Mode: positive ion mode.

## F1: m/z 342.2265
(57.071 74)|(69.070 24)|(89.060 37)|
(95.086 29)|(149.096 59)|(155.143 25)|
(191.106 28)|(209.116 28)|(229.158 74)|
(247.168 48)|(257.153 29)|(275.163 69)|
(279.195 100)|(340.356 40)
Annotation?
Small ions: 95.086 C7H11+, 89.060 C4H9O2+, 69.070 C5H9+, 57.071 C4H9+. Elutes at 1004 s.

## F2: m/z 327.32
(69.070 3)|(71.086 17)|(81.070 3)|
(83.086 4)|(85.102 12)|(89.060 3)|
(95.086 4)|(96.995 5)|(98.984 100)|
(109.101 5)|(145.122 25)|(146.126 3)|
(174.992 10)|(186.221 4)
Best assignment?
Small ions: 85.102 C6H13+, 71.086 C5H11+. Elutes at 1081 s.

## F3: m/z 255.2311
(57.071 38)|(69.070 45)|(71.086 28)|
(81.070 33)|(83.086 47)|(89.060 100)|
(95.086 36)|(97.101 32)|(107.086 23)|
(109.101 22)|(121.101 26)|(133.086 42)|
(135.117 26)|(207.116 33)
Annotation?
Small ions: 109.101 C8H13+, 97.101 C7H13+, 95.086 C7H11+, 89.060 C4H9O2+, 83.086 C6H11+, 81.070 C6H9+, 71.086 C5H11+, 69.070 C5H9+, 57.071 C4H9+. Elutes at 1094 s.

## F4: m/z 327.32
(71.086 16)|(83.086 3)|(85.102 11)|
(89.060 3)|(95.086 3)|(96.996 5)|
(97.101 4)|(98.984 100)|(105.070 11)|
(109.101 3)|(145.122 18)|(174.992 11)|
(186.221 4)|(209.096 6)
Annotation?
Small ions: 105.070 C8H9+, 85.102 C6H13+, 71.086 C5H11+. Elutes at 1047 s.

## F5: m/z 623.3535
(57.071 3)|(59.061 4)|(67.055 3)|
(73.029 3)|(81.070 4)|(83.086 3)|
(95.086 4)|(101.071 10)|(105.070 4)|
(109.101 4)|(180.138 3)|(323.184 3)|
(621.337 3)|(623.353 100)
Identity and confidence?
Small ions: 109.101 C8H13+, 105.070 C8H9+, 101.071 C4H9N2O+, 95.086 C7H11+, 83.086 C6H11+, 81.070 C6H9+, 73.029 C3H5O2+, 67.055 C5H7+, 59.061 C2H7N2+, 57.071 C4H9+. Elutes at 1082 s.

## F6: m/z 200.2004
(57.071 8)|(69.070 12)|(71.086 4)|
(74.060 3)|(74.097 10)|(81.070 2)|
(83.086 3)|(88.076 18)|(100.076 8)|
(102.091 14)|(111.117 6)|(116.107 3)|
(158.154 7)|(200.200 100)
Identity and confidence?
Small ions: 116.107 C6H14NO+, 111.117 C8H15+, 102.091 C5H12NO+, 100.076 C5H10NO+, 88.076 C4H10NO+, 83.086 C6H11+, 74.097 C4H12N+, 74.060 C3H8NO+, 71.086 C5H11+, 69.070 C5H9+, 57.071 C4H9+. Elutes at 1036 s.

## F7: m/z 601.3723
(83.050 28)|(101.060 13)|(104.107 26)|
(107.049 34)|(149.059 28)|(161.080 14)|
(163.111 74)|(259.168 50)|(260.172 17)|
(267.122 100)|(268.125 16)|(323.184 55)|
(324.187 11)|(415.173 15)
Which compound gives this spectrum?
Small ions: 107.049 C7H7O+, 104.107 C5H14NO+, 101.060 C5H9O2+, 83.050 C5H7O+. Elutes at 1083 s.

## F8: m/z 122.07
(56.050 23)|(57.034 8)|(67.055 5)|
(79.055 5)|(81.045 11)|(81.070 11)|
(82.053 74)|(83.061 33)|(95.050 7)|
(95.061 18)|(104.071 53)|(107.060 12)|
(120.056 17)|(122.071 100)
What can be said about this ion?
Small ions: 120.056 C6H6N3+, 107.060 C6H7N2+, 95.061 C5H7N2+, 83.061 C4H7N2+, 81.045 C4H5N2+, 79.055 C6H7+, 67.055 C5H7+, 57.034 C3H5O+, 56.050 C3H6N+. Elutes at 1027 s.

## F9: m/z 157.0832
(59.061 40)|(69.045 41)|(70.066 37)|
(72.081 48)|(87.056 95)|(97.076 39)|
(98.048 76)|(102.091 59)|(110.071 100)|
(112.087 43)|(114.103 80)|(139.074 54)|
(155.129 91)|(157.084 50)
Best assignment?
Small ions: 112.087 C5H10N3+, 110.071 C5H8N3+, 97.076 C5H9N2+, 87.056 C3H7N2O+. Elutes at 1082 s.

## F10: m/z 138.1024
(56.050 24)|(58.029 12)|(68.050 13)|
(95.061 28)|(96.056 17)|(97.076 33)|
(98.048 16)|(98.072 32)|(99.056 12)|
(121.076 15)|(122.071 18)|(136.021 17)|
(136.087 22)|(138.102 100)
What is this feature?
Small ions: 122.071 C6H8N3+, 121.076 C7H9N2+, 98.072 C4H8N3+, 97.076 C5H9N2+, 96.056 C4H6N3+, 95.061 C5H7N2+, 68.050 C4H6N+, 56.050 C3H6N+. Elutes at 1114 s.

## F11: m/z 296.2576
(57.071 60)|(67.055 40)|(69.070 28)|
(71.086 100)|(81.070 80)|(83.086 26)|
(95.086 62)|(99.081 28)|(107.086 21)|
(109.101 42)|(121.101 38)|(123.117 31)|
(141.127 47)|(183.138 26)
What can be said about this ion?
Small ions: 123.117 C9H15+, 121.101 C9H13+, 109.101 C8H13+, 107.086 C8H11+, 99.081 C6H11O+, 95.086 C7H11+, 83.086 C6H11+, 81.070 C6H9+, 71.086 C5H11+, 69.070 C5H9+, 67.055 C5H7+, 57.071 C4H9+. Elutes at 1047 s.

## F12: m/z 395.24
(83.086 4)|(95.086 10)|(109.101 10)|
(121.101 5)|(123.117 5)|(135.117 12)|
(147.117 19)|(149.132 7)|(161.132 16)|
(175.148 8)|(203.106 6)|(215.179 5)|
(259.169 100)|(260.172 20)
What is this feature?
Small ions: 135.117 C10H15+, 123.117 C9H15+, 109.101 C8H13+, 95.086 C7H11+. Elutes at 1012 s.

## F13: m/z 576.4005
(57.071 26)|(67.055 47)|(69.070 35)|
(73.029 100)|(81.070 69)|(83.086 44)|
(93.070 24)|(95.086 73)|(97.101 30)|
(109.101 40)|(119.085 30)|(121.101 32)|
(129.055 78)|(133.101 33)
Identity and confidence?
Small ions: 129.055 C6H9O3+, 121.101 C9H13+, 119.085 C9H11+, 109.101 C8H13+, 97.101 C7H13+, 95.086 C7H11+, 93.070 C7H9+, 83.086 C6H11+, 81.070 C6H9+, 73.029 C3H5O2+, 69.070 C5H9+, 67.055 C5H7+, 57.071 C4H9+. Elutes at 1147 s.

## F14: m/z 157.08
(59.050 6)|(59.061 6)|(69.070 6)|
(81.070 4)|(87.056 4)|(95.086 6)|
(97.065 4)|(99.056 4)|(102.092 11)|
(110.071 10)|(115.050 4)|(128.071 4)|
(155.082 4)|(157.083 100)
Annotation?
Small ions: 95.086 C7H11+, 81.070 C6H9+, 69.070 C5H9+, 59.061 C2H7N2+. Elutes at 1005 s.

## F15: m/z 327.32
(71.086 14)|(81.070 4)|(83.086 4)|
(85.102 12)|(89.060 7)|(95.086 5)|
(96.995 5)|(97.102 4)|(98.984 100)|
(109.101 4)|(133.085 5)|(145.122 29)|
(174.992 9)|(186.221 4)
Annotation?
Small ions: 89.060 C4H9O2+, 85.102 C6H13+, 71.086 C5H11+. Elutes at 1128 s.

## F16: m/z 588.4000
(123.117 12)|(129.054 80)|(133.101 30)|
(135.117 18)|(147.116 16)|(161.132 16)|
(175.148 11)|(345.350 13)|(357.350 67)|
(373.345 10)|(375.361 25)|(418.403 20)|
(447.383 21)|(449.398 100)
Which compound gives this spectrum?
Small ions: 133.101 C10H13+, 123.117 C9H15+. Elutes at 1017 s.

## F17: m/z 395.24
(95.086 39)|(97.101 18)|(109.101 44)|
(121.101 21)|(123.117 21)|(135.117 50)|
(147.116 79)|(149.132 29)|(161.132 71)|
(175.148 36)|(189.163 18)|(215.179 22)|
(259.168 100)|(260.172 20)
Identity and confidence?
Small ions: 135.117 C10H15+, 123.117 C9H15+, 121.101 C9H13+, 109.101 C8H13+, 97.101 C7H13+, 95.086 C7H11+. Elutes at 1071 s.

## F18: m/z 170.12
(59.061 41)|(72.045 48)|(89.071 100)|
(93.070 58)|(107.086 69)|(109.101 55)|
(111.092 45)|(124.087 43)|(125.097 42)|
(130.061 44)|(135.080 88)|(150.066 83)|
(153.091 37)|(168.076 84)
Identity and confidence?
Small ions: 72.045 C3H6NO+. Elutes at 1134 s.

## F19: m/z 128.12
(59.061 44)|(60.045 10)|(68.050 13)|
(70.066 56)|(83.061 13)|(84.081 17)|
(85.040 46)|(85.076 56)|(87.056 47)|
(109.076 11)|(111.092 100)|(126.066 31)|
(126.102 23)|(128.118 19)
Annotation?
Small ions: 111.092 C6H11N2+, 85.076 C4H9N2+, 84.081 C5H10N+, 83.061 C4H7N2+, 70.066 C4H8N+, 68.050 C4H6N+, 59.061 C2H7N2+. Elutes at 1059 s.

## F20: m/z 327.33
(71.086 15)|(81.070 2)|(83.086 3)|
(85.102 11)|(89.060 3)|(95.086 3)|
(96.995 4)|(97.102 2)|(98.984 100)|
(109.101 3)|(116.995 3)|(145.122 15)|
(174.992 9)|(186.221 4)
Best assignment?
Small ions: 85.102 C6H13+, 71.086 C5H11+. Elutes at 1035 s.

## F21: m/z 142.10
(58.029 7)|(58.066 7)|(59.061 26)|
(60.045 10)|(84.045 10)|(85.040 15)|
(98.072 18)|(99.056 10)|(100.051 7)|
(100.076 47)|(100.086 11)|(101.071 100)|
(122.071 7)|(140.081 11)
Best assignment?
Small ions: 60.045 C2H6NO+, 59.061 C2H7N2+, 58.066 C3H8N+, 58.029 C2H4NO+. Elutes at 1114 s.

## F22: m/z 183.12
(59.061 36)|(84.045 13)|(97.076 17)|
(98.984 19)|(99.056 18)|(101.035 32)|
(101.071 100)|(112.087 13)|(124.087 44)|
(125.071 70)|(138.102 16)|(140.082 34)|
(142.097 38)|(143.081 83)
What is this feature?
Small ions: 101.071 C4H9N2O+. Elutes at 1094 s.

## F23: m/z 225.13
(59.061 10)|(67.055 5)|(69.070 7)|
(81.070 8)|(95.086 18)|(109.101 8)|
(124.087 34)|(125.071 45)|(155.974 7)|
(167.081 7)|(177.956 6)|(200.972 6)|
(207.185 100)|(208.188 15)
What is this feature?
Small ions: 109.101 C8H13+, 95.086 C7H11+, 81.070 C6H9+, 69.070 C5H9+, 67.055 C5H7+. Elutes at 1035 s.

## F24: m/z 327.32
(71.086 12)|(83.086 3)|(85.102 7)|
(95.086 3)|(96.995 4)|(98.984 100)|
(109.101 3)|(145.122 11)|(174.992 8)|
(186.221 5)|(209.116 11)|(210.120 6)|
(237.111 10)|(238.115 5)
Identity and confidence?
Small ions: 85.102 C6H13+, 71.086 C5H11+. Elutes at 1021 s.

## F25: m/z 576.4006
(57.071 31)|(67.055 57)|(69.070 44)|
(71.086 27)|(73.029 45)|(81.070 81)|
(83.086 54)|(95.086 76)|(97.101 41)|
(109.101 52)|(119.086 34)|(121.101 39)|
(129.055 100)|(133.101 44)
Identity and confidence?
Small ions: 133.101 C10H13+, 129.055 C6H9O3+, 121.101 C9H13+, 119.086 C9H11+, 109.101 C8H13+, 97.101 C7H13+, 95.086 C7H11+, 83.086 C6H11+, 81.070 C6H9+, 73.029 C3H5O2+, 71.086 C5H11+, 69.070 C5H9+, 67.055 C5H7+, 57.071 C4H9+. Elutes at 1098 s.

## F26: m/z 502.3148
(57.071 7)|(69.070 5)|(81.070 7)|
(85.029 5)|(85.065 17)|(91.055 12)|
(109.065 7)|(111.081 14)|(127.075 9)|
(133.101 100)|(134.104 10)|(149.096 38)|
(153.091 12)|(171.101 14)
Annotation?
Small ions: 133.101 C10H13+, 127.075 C7H11O2+, 111.081 C7H11O+, 109.065 C7H9O+, 91.055 C7H7+, 85.065 C5H9O+, 81.070 C6H9+, 69.070 C5H9+, 57.071 C4H9+. Elutes at 1153 s.

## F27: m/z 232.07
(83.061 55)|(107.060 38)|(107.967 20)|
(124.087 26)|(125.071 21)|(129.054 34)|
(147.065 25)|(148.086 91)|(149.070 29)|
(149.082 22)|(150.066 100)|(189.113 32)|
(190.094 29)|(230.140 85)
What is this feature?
Small ions: 125.071 C6H9N2O+, 124.087 C6H10N3+, 107.060 C6H7N2+, 83.061 C4H7N2+. Elutes at 1095 s.

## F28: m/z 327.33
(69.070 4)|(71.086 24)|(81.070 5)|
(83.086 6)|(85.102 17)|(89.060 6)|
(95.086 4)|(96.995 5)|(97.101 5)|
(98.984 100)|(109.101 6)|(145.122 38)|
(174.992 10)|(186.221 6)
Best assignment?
Small ions: 109.101 C8H13+, 89.060 C4H9O2+, 85.102 C6H13+, 83.086 C6H11+, 71.086 C5H11+. Elutes at 1092 s.

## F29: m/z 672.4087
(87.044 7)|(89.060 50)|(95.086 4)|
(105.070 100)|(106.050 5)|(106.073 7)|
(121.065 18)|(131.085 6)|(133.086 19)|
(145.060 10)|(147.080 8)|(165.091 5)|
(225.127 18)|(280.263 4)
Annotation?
Small ions: 131.085 C10H11+, 121.065 C8H9O+, 106.050 C3H8NO3+, 105.070 C8H9+, 89.060 C4H9O2+, 87.044 C4H7O2+. Elutes at 1071 s.

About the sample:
Species: Nostoc punctiforme
Mass spectrometer: Q Exactive
Preparation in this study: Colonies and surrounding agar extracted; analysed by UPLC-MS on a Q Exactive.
Genotype: wild type
Medium: BG11 agar (with nitrogen)
Strain: ATCC 29133 (PCC 73102)
Extract: colony and surrounding agar
Study: Nostoc punctiforme ATCC 29133
